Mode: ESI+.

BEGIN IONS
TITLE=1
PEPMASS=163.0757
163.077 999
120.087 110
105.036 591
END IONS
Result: Ion formula C10H11O2+; adduct and structure open. This scan alone may not settle the call. RT 415 s.

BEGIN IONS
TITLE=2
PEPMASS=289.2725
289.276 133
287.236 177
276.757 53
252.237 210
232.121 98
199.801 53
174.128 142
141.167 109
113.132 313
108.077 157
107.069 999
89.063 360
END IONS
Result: Ion C17H37O3+, likely [M+H]+ of C17H36O3; structure open. This scan alone may not settle the call. (p = 0.89). RT 417 s.
Peak assignments: 107.069 C4H11O3+ (loss of C13H26) | 113.132 C8H17+ (loss of C9H20O3) | 289.276 precursor
Structure candidates for C17H36O3 [M+H]+, most likely first: 0.10 2-(2-tridecoxyethoxy)ethanol, CCCCCCCCCCCCCOCCOCCO | 0.90 something else

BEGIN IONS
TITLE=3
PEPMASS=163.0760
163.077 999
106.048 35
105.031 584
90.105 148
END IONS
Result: Ion formula C10H11O2+; adduct and structure open. This scan alone may not settle the call. RT 417 s.

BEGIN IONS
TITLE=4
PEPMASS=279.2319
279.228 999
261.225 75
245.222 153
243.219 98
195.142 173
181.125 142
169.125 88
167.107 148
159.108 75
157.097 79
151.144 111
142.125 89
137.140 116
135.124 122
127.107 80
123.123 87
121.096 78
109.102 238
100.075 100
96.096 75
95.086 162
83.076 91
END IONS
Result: Small ions: 109.102 C8H13+, 95.086 C7H11+. No confident formula. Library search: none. RT 419 s.

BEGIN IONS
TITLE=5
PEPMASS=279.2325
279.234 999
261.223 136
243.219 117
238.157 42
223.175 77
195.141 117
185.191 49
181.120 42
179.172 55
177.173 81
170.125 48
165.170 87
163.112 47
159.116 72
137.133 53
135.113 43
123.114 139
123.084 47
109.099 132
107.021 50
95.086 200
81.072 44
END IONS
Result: Best ion formula, uncertain: C18H31O2+. RT 420 s.

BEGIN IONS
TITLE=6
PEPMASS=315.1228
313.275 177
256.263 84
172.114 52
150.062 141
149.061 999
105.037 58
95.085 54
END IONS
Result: Tentatively Diethylene glycol dibenzoate, O=C(OCCOCCOC(=O)c1ccccc1)c1ccccc1 (C18H18O5, [M+H]+). This scan alone may not settle the call. (p = 0.62). RT 426 s.
Peak assignments: 95.085 C7H11+ | 149.061 C9H9O2+ (loss of C9H10O3)
Structure candidates for C18H18O5 [M+H]+, most likely first: 0.62 Diethylene glycol dibenzoate, O=C(OCCOCCOC(=O)c1ccccc1)c1ccccc1 | 0.38 something else

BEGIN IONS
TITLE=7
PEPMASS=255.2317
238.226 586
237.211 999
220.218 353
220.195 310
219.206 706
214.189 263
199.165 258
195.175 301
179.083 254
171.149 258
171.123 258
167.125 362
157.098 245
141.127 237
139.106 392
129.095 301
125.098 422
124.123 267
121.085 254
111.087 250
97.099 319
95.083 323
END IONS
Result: Precursor loses H2O + NH3 to 220.195. Small ions: 125.098 C8H13O+. No confident formula. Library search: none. RT 431 s.

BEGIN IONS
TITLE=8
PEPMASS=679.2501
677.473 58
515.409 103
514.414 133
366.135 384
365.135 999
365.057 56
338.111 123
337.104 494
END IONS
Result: Tentative formulas, best first: C40H39O10+ (score 0.29, explains 68%). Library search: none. RT 437 s.

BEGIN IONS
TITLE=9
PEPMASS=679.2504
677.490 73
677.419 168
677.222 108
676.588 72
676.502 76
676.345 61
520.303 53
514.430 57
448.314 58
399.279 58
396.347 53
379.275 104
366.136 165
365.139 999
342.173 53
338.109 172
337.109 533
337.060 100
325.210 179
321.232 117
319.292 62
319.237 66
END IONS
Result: No confident formula. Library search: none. RT 439 s.

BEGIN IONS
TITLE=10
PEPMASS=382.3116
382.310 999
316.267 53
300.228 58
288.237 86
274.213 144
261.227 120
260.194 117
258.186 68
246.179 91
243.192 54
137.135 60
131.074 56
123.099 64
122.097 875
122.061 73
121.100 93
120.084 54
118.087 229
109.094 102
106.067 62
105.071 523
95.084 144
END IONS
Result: Ion C26H40NO+, likely [M+H]+ of C26H39NO; structure open. (p = 0.84). RT 450 s.
Peak assignments: 105.071 C8H9+ | 106.067 C7H8N+ | 121.100 C9H13+ | 122.061 C7H8NO+ | 122.097 C8H12N+ | 258.186 C17H24NO+ (loss of C9H16) | 316.267 C21H34NO+ (loss of C5H6) | 382.310 precursor

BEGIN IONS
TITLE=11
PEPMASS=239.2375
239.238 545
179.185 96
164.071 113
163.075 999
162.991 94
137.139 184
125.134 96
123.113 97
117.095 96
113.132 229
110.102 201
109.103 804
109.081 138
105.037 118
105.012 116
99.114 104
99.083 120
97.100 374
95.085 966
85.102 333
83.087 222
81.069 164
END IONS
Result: Ion formula C16H31O+; adduct and structure open. This scan alone may not settle the call. Some main peaks are unassigned, so the spectrum may be mixed. RT 458 s.

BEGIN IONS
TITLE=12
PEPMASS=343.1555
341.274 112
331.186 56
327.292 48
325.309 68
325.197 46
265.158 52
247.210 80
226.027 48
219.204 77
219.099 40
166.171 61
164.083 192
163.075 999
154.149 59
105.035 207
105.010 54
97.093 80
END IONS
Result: Tentatively Di(propylene glycol) dibenzoate, CC(COCC(C)OC(=O)c1ccccc1)OC(=O)c1ccccc1 (C20H22O5, [M+H]+). This scan alone may not settle the call. (p = 0.56). RT 459 s.
Peak assignments: 105.035 C7H5O+ | 163.075 C10H11O2+ (loss of C10H12O3) | 265.158 C19H21O+ (loss of CH2O4)
Structure candidates for C20H22O5 [M+H]+, most likely first: 0.56 Di(propylene glycol) dibenzoate, CC(COCC(C)OC(=O)c1ccccc1)OC(=O)c1ccccc1 | 0.03 2-(2-benzoyloxypropoxy)propyl benzoate, CC(COC(=O)c1ccccc1)OCC(C)OC(=O)c1ccccc1 | 0.41 something else

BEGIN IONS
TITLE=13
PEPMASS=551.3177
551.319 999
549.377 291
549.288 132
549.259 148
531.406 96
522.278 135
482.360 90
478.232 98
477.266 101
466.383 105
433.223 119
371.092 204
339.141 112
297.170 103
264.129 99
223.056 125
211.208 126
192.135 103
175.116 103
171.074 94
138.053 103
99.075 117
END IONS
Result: Best ion formula, uncertain: C28H48NaO9+. Another ion of the same compound would help confirm this. RT 460 s.

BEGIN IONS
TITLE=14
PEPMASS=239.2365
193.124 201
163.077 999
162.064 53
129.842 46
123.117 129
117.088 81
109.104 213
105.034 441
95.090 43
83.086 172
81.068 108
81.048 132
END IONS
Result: Best ion formula, uncertain: C16H31O+. This scan alone may not settle the call. Some main peaks are unassigned, so the spectrum may be mixed. RT 461 s.

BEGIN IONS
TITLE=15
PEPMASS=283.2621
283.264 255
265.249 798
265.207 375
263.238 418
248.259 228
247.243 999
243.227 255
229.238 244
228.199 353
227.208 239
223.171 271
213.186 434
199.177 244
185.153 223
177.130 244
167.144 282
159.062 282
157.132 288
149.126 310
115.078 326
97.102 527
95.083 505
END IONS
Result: Ion formula C18H35O2+; adduct and structure open. RT 472 s.

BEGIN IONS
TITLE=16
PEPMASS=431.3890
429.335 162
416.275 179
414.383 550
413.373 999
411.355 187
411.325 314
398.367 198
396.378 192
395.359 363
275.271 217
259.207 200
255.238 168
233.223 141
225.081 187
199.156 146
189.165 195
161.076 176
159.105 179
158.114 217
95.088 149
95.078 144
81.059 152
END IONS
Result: Ion formula C29H51O2+; adduct and structure open. This scan alone may not settle the call. Some main peaks are unassigned, so the spectrum may be mixed. RT 475 s.

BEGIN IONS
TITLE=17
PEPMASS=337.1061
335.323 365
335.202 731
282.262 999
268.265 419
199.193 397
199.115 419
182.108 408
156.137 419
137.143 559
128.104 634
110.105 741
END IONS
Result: Best ion formula, uncertain: C18H18NaO5+. Another ion of the same compound would help confirm this. RT 489 s.

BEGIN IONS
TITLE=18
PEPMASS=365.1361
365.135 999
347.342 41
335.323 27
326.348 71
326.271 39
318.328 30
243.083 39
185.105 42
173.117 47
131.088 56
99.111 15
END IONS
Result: Best ion formula, uncertain: C20H22NaO5+. Another ion of the same compound would help confirm this. RT 496 s.

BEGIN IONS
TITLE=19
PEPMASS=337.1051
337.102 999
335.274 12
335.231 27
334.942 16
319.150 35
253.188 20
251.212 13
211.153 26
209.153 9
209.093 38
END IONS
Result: Best ion formula, uncertain: C18H18NaO5+. Another ion of the same compound would help confirm this. RT 497 s.

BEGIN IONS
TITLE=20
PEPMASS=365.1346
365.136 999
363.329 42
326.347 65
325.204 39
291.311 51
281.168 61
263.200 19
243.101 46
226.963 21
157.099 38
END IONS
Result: Best ion formula, uncertain: C20H22NaO5+. Another ion of the same compound would help confirm this. RT 498 s.

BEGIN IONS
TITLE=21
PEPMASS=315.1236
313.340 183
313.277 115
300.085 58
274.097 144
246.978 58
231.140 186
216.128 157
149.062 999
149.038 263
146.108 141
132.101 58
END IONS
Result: Best ion formula, uncertain: C18H19O5+. This scan alone may not settle the call. Some main peaks are unassigned, so the spectrum may be mixed. RT 509 s.

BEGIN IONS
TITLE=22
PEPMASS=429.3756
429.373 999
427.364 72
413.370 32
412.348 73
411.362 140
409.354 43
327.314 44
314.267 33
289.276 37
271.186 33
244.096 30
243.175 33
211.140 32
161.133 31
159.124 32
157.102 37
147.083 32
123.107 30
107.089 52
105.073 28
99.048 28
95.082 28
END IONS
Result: Best ion formula, uncertain: C29H49O2+. This scan alone may not settle the call. RT 513 s.

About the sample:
Species: Homo sapiens
Acquired on: maXis
Treatment: decomposition of donor body outdoors
Extract: 80% methanol
Material: skin swab
Method: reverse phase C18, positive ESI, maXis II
Clinical group: deceased
Dataset: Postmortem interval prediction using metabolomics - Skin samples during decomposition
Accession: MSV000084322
